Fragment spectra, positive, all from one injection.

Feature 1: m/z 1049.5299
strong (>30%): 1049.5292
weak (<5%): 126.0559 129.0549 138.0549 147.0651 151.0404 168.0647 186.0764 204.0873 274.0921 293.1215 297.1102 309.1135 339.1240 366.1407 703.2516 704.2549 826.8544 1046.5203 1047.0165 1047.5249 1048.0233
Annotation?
Ion formula C52H82NaO20+; adduct and structure open. This ion alone may not settle the call. Elutes at 3.8 min.

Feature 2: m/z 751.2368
strong (>30%): 379.1151 [C20H20NaO6+] 395.1111 [C20H20NaO7+]
medium (5-30%): 151.0373 [C6H8NaO3+] 227.0696 [C14H11O3+] 380.1192 396.1152 397.1180 398.3390 604.3045 749.2163 751.2313 [C40H40NaO13+ precursor]
weak (<5%): 381.1259 [C27H18NaO+] 605.3015
Which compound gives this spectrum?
Tentative composition C40H40NaO13+. This ion alone may not settle the call. (p = 0.63). Elutes at 3.3 min.

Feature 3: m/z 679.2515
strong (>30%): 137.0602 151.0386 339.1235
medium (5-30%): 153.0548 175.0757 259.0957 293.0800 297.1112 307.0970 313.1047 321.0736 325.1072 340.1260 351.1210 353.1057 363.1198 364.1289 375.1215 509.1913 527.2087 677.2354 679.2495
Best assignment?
Low-mass fragments fit 153.0548 C8H9O3+, 151.0386 C8H7O3+, 137.0602 C8H9O2+. Candidate ion formulas, none certain: C27H43N4O14S+, score 0.09. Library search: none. Elutes at 4.1 min.

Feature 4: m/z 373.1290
strong (>30%): 285.0757 [C16H13O5+ loss of C4H8O2] 300.0999 [C17H16O5+•]
medium (5-30%): 151.0395 [C8H7O3+] 219.1009 [C13H15O3+ loss of C7H6O4] 286.0802 301.1001
weak (<5%): 217.0859 [C13H13O3+ loss of C7H8O4]
What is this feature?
Tentative composition C20H21O7+. This ion alone may not settle the call. (p = 0.61). Elutes at 3.2 min.

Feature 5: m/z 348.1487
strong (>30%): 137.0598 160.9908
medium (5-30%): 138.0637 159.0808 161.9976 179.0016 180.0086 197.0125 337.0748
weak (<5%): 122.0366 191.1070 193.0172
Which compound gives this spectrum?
Reads as calcium adduct ion (CaC17H26NO4+). (p = 0.52). Elutes at 4.2 min.

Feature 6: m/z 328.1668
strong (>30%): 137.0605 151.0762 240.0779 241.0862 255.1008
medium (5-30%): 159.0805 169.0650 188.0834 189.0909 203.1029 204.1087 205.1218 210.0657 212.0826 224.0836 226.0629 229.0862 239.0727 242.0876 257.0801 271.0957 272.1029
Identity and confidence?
Reads as calcium adduct ion (CaC14H28N2O4+). (p = 0.60). Elutes at 4.2 min.

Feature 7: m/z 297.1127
strong (>30%): 205.0655 [C15H9O+ loss of C3H8O3] 222.0684 [C15H10O2+•] 237.0909 [C16H13O2+ loss of C2H4O2] 239.0709 [C15H11O3+ loss of C3H6O] 250.0617 [C16H10O3+•] 265.0867 [C17H13O3+ loss of CH4O] 282.0893 [C17H14O4+•] 297.1122 [C18H17O4+ precursor]
medium (5-30%): 177.0704 [C14H9+ loss of C4H8O4] 194.0739 206.0718 211.0751 [C14H11O2+ loss of C4H6O2] 223.0743 233.0604 [C16H9O2+ loss of C2H8O2] 234.0655 238.0963 251.0709 [C16H11O3+ loss of C2H6O] 253.0853 [C16H13O3+ loss of C2H4O] 254.0944 [C16H14O3+•] 266.0917 267.0642 283.0932
Which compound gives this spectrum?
Ion C18H17O4+, likely [M+H]+ of C18H16O4; structure open. (p = 0.78). Elutes at 3.7 min.
Ranked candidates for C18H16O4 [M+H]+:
  37% 5-(4-hydroxy-3-methoxyphenyl)-3-methoxynaphthalen-2-ol, COc1cc(-c2cccc3cc(O)c(OC)cc23)ccc1O
  11% Dehydroxymethylailanthoidol, C=Cc1cc(OC)c2oc(-c3ccc(O)c(OC)c3)cc2c1
  9% 8-(4-hydroxy-3-methoxyphenyl)-3-methoxynaphthalen-2-ol, COc1cc(-c2cccc3cc(OC)c(O)cc23)ccc1O
  5% COc1ccc(C=Cc2cc(OC)c3ccoc3c2)cc1O
  5% COc1ccc(C=Cc2cc(OC)c3occc3c2)cc1O
  33% something else

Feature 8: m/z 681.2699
strong (>30%): 137.0600 [C8H9O2+] 151.0393 [C8H7O3+]
medium (5-30%): 152.0438 259.0958 [C15H15O4+] 297.1125 [C18H17O4+]
weak (<5%): 153.0536 163.0755 [C10H11O2+] 309.1109 323.1302 339.1241 [C20H19O5+]
Identity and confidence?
[M+H]+ of C40H40O10; best candidate, uncertain: Ramonanin B, (rel)-, C=C1C(c2ccc(O)c(OC)c2)OC(c2ccc(O)c(OC)c2)C12CCC1=C(C2)C(c2ccc(O)c(OC)c2)OC1c1ccc(O)c(OC)c1. (p = 0.69). Elutes at 3.7 min.
Ranked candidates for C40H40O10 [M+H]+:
  69% Ramonanin B, (rel)-, C=C1C(c2ccc(O)c(OC)c2)OC(c2ccc(O)c(OC)c2)C12CCC1=C(C2)C(c2ccc(O)c(OC)c2)OC1c1ccc(O)c(OC)c1
  31% something else

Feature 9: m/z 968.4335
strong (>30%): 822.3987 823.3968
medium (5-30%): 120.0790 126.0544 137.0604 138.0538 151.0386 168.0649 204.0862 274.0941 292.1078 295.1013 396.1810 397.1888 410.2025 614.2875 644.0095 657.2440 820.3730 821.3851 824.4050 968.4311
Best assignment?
Low-mass fragments fit 151.0386 C8H7O3+, 137.0604 C8H9O2+. Formula: undetermined. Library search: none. Elutes at 3.8 min.

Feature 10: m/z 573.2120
strong (>30%): 137.0596 [C8H9O2+] 151.0390 [C8H7O3+]
medium (5-30%): 152.0424 153.0544 [C8H9O3+] 163.0752 [C10H11O2+] 175.0764 [C11H11O2+] 181.0647 [C13H9O+] 187.0755 [C12H11O2+] 189.0537 189.0903 [C12H13O2+] 191.0708 [C11H11O3+] 201.0915 [C13H13O2+] 213.0917 [C14H13O2+] 215.1063 [C14H15O2+] 217.0859 [C13H13O3+] 219.0665 225.0917 [C15H13O2+] 259.0955 297.1109 375.1585 [C24H23O4+ loss of C9H10O5] 403.1538 [C25H23O5+ loss of C8H10O4] 421.1651 [C25H25O6+ loss of C8H8O3]
Annotation?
Tentative composition C33H33O9+. (p = 0.75). Elutes at 3.4 min.

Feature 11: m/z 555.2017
strong (>30%): 137.0597 [C8H9O2+] 151.0387 [C8H7O3+] 175.0386 [C10H7O3+] 321.1128 [C20H17O4+] 399.1236 [C25H19O5+ loss of C8H12O3] 431.1485 [C26H23O6+ loss of C7H8O2]
medium (5-30%): 199.0722 201.0907 [C13H13O2+] 277.0868 [C18H13O3+] 291.1030 322.1158 323.1278 [C20H19O4+] 353.1169 [C24H17O3+] 359.1291 [C23H19O4+ loss of C10H12O4] 371.1302 372.1313 381.1148 385.1394 400.1284 413.1411 432.1531 555.1962 [C33H31O8+ precursor]
Identity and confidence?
Ion C33H31O8+, likely [M+H]+ of C33H30O8; structure open. (p = 0.90). Elutes at 3.4 min.

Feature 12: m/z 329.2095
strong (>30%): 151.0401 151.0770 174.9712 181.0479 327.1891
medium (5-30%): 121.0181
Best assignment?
Tentative composition C19H30NaO3+. This scan alone may not settle the call. Elutes at 4.1 min.

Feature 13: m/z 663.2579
strong (>30%): 137.0598 [C8H9O2+] 151.0390 [C8H7O3+] 297.1127 [C18H17O4+]
medium (5-30%): 138.0632 175.0757 [C11H11O2+] 187.0755 [C12H11O2+] 191.0709 [C11H11O3+] 259.0970 [C15H15O4+] 291.1014 [C19H15O3+] 298.1161 303.1025 [C20H15O3+] 307.0974 [C19H15O4+] 309.1131 [C19H17O4+] 317.1158 321.1126 [C20H17O4+] 323.1288 [C20H19O4+] 333.1129 [C21H17O4+] 335.1284 [C21H19O4+] 347.1276 [C22H19O4+] 349.1443 [C22H21O4+] 359.1279 [C23H19O4+] 483.1805 [C30H27O6+ loss of C10H12O3]
What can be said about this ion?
Tentative composition C40H39O9+. (p = 0.59). Elutes at 3.6 min.

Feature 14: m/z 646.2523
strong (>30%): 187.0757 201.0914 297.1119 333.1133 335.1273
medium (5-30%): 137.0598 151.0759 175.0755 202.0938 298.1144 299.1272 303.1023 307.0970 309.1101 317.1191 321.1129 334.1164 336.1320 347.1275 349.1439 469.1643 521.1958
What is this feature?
Low-mass fragments fit 151.0759 C9H11O2+, 137.0598 C8H9O2+. Formula: undetermined. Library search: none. Elutes at 4.2 min.

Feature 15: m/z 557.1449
strong (>30%): 151.0396 [C8H7O3+]
medium (5-30%): 152.0430 281.0447 [C16H9O5+] 283.0609 [C16H11O5+] 433.0920 [C24H17O8+ loss of C7H8O2] 434.0961 557.1481 [C31H25O10+ precursor]
weak (<5%): 253.0505 [C15H9O4+] 282.0458 321.1125 [C20H17O4+]
Identity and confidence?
Ion C31H25O10+, likely [M+H]+ of C31H24O10; structure open. (p = 0.82). Elutes at 3.5 min.

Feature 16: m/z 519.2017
strong (>30%): 233.0805 [C13H13O4+]
medium (5-30%): 137.0598 [C8H9O2+] 151.0393 [C8H7O3+] 173.0607 [C11H9O2+] 175.0749 [C11H11O2+] 187.0763 [C12H11O2+] 205.0839 234.0832 309.1118 [C19H17O4+] 349.1433 [C22H21O4+ loss of C8H10O4] 473.1938 474.1972
weak (<5%): 159.0818 201.0929
Annotation?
Tentative composition C30H31O8+. (p = 0.89). Elutes at 3.8 min.

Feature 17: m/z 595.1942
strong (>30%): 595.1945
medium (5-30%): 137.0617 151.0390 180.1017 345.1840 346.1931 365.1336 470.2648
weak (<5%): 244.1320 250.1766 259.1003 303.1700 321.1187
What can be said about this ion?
Tentative composition C33H32NaO9+. This ion alone may not settle the call. Elutes at 3.4 min.

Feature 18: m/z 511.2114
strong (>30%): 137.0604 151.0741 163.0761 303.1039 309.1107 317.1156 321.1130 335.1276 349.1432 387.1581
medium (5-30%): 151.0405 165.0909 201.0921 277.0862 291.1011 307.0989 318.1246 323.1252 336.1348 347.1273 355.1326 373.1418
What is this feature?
Reads as calcium adduct ion (CaC18H39N4O8S+). (p = 0.65). Elutes at 3.8 min.

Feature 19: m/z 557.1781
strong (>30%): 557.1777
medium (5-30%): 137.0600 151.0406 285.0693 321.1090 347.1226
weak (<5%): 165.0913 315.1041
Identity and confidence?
Low-mass fragments fit 165.0913 C10H13O2+, 137.0600 C8H9O2+. Formula: undetermined. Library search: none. Elutes at 3.9 min.

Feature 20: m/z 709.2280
strong (>30%): 151.0394 [C8H7O3+] 365.1364
medium (5-30%): 137.0604 [C8H9O2+] 152.0428 259.0969 [C15H15O4+] 362.1118 365.1662 366.1410 367.1613 455.1502 [C28H23O6+] 483.1443 [C29H23O7+]
weak (<5%): 363.1230 [C22H19O5+] 456.1497 484.1518 499.1731 567.1684
Identity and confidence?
Ion C40H37O12+, likely [M+H]+ of C40H36O12; structure open. (p = 0.80). Elutes at 3.5 min.

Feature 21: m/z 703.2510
strong (>30%): 151.0391 [C8H7O3+] 703.2511 [C40H40NaO10+ precursor]
medium (5-30%): 137.0597 [C8H9O2+] 297.1112
weak (<5%): 153.0540 [C8H9O3+] 203.0679 [C10H12NaO3+] 259.0965 [C15H15O4+] 260.0983 291.1011 [C19H15O3+] 298.1129 335.1317 [C12H24NaO9+] 377.1783 446.1011 529.2236 [C32H33O7+ loss of C8H7NaO3] 553.1512 [C32H25O9+ loss of C8H15NaO] 569.1479 570.1557 584.1714 585.1795 598.1533 613.1685 701.2075
What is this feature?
[M+Na]+ of C40H40O10; best candidate, uncertain: Ramonanin B, (rel)-, C=C1C(c2ccc(O)c(OC)c2)OC(c2ccc(O)c(OC)c2)C12CCC1=C(C2)C(c2ccc(O)c(OC)c2)OC1c1ccc(O)c(OC)c1. (p = 0.53). Elutes at 3.8 min.
Ranked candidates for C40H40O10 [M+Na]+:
  53% Ramonanin B, (rel)-, C=C1C(c2ccc(O)c(OC)c2)OC(c2ccc(O)c(OC)c2)C12CCC1=C(C2)C(c2ccc(O)c(OC)c2)OC1c1ccc(O)c(OC)c1
  47% something else

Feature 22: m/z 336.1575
strong (>30%): 124.1122 [C8H14N+] 136.0525 [C5H11ClNO+]
medium (5-30%): 123.1157 138.0498
weak (<5%): 81.0688
What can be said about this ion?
Tentative composition C15H27ClNO5+. (p = 0.50). Elutes at 4.0 min.
Ranked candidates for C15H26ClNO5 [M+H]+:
  15% CC1(C)CC(OC(=O)CCC(=O)O)CC(C)(C)N1OCCCl (in silico)
  85% something else
